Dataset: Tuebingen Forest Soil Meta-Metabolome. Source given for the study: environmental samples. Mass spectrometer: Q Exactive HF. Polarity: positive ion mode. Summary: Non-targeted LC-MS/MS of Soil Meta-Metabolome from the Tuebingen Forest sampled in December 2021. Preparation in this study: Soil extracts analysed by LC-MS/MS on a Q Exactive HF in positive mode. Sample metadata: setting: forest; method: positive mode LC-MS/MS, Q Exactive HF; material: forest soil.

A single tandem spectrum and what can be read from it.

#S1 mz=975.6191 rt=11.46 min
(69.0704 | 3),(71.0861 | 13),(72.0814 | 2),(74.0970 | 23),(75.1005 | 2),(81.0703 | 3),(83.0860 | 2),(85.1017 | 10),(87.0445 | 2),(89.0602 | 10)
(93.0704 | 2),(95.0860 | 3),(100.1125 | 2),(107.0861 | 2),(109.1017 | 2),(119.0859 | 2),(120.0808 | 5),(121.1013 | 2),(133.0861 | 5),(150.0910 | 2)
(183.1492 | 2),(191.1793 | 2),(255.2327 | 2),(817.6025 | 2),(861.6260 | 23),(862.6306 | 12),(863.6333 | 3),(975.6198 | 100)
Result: Low-mass fragments fit 89.0602 C4H9O2+, 85.1017 C6H13+, 74.0970 C4H12N+. Commonly read as 89.0602 (polyethylene glycol unit), though other structures fit.
